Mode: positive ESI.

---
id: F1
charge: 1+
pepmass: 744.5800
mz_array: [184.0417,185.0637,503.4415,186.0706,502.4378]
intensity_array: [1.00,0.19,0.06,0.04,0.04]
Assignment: Tentative composition C42H81NO7P+. What was isolated is the M+2 isotope of that ion. Observed at 1199 s.

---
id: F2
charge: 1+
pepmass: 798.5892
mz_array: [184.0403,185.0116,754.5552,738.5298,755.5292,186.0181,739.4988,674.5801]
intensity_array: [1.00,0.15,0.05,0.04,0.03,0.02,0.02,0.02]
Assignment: Tentative composition C45H83NO8P+. What was isolated is the M+2 isotope of that ion. Observed at 1189 s.

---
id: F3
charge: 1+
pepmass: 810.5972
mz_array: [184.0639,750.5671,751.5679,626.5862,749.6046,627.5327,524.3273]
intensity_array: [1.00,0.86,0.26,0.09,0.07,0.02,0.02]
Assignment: Tentative composition C46H85NO8P+. Observed at 1252 s.

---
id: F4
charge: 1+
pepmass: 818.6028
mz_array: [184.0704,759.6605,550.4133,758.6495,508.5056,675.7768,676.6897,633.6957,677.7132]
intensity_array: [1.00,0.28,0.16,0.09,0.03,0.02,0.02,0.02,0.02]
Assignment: Tentative composition C48H85NO7P+. Observed at 1267 s.

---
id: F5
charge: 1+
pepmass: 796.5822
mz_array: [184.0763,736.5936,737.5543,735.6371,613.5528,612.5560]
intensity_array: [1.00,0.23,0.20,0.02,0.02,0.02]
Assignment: Tentative composition C45H83NO8P+. Observed at 1182 s.
Peaks:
184.0763: C12H10NO+

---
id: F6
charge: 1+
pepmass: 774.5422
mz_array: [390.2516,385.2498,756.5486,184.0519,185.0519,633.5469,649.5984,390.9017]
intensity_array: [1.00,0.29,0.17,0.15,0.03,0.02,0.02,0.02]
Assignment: Tentative composition C45H77NO7P+. This scan alone may not settle the call. Observed at 1194 s.
Peaks:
385.2498: C21H38O4P+

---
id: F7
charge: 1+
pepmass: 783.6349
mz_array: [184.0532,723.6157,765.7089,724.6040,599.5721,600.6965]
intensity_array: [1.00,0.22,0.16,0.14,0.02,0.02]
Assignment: Tentative composition C45H88N2O6P+. This scan alone may not settle the call. Observed at 1246 s.

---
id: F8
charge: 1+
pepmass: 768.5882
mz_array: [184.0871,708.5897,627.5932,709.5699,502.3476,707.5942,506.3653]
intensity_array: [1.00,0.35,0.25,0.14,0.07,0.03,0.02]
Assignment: Tentative composition C44H83NO7P+. This scan alone may not settle the call. Observed at 1214 s.
Peaks:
184.0871: C13H12O+•

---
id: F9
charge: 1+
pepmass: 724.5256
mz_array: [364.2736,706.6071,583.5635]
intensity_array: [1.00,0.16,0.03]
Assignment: Probably PE 36:3, C41H76NO8P, as [M+H-H2O]+. Observed at 1211 s.

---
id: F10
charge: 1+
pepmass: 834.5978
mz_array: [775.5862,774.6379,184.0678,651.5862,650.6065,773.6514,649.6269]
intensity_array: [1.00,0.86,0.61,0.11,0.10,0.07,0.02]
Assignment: C48H85NO8P+; most likely C48H84NO8P as [M+H]+. No structure assigned. Some main peaks are unassigned, so the spectrum may be mixed. Observed at 1189 s.

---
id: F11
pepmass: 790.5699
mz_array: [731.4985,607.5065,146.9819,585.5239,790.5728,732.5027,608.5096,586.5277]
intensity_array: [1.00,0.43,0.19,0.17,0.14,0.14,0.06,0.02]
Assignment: C44H82NNaO7P+; most likely C44H82NO7P as [M+Na]+. No structure assigned. Observed at 1199 s.
Peaks:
146.9819: C2H5NaO4P+
585.5239: C39H69O3+
731.4985: C41H73NaO7P+
790.5728: C44H82NNaO7P+ precursor

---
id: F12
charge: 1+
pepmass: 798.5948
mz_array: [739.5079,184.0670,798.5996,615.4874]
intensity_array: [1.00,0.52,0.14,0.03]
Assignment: Tentative composition C45H85NO8P+. This scan alone may not settle the call. Observed at 1234 s.

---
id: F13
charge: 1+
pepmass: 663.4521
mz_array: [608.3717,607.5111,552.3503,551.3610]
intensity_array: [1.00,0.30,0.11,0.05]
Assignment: Ion formula C42H64O4P+; adduct and structure open. This scan alone may not settle the call. Some main peaks are unassigned, so the spectrum may be mixed. Observed at 1269 s.

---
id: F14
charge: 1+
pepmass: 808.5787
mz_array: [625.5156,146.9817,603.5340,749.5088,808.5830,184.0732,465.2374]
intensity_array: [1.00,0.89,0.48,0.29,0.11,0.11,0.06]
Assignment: C44H84NNaO8P+; most likely C44H84NO8P as [M+Na]+. No structure assigned. Observed at 1261 s.
Peaks:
146.9817: C2H5NaO4P+
465.2374: C23H39NaO6P+
603.5340: C39H71O4+
749.5088: C41H75NaO8P+
808.5830: C44H84NNaO8P+ precursor

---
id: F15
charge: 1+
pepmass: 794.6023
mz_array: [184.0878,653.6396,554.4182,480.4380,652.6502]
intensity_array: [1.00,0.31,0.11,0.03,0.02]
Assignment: C46H85NO7P+; most likely C46H84NO7P as [M+H]+. No structure assigned. This scan alone may not settle the call. Observed at 1265 s.
Peaks:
554.4182: C28H61NO7P+

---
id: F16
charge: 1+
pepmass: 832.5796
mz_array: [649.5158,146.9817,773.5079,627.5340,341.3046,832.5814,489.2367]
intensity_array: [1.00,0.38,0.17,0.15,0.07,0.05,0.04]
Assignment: Tentatively the lipid PC 38:4 (C46H84NO8P, [M+Na]+). Observed at 1242 s.
Peaks:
146.9817: C2H5NaO4P+
341.3046: C21H41O3+
489.2367: C25H39NaO6P+
627.5340: C41H71O4+
773.5079: C43H75NaO8P+
832.5814: C46H84NNaO8P+ precursor

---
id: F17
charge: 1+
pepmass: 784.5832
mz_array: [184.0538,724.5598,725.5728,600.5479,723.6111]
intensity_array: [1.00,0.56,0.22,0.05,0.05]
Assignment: Tentative composition C44H83NO8P+. This scan alone may not settle the call. Observed at 1217 s.

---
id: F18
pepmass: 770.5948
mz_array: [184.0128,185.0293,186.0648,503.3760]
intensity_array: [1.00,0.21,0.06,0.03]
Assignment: Tentative composition C44H83NO7P+. What was isolated is the M+2 isotope of that ion. Observed at 1208 s.

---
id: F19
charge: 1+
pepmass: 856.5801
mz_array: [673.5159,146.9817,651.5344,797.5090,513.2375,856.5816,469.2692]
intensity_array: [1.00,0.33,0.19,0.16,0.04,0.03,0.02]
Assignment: Tentatively the lipid PC 40:6 (C48H84NO8P, [M+Na]+). Observed at 1217 s.
Peaks:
146.9817: C2H5NaO4P+
651.5344: C43H71O4+
797.5090: C45H75NaO8P+
856.5816: C48H84NNaO8P+ precursor

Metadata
MS platform: LTQ Velos ETD
Run type: pooled QC
Method: LC-MS/MS lipidomics positive mode
Data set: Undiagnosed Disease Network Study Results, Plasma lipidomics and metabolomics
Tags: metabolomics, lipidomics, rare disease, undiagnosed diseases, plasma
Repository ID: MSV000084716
